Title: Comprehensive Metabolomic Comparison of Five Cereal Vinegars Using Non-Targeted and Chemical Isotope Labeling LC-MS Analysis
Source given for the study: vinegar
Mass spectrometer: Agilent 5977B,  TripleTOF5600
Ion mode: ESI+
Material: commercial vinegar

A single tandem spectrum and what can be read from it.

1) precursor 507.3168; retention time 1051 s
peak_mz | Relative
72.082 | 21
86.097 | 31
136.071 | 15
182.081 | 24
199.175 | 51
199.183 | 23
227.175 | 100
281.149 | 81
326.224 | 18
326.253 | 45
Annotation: Best ion formula, uncertain: C26H43N4O6+. Class: Polypeptides. (p = 0.86).
Structure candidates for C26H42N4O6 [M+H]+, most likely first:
- Ile-Leu-Val-Tyr, CCC(C)C(N)C(=O)NC(CC(C)C)C(=O)NC(C(=O)NC(Cc1ccc(O)cc1)C(=O)O)C(C)C: 0.15
- CC(C)CC(N)C(=O)NC(CC(C)C)C(=O)NC(C(=O)NC(Cc1ccc(O)cc1)C(=O)O)C(C)C (in silico): 0.04
- CCC(C)C(N)C(=O)NC(C(=O)NC(C(=O)NC(Cc1ccc(O)cc1)C(=O)O)C(C)C)C(C)CC (in silico): 0.03
- other: 0.78
Peak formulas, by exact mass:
- 86.097 = C5H12N+
- 136.071 = C3H10N3O3+
- 182.081 = C9H12NO3+
- 227.175 = C12H23N2O2+
- 281.149 = C14H21N2O4+
- 326.224 = C20H28N3O+
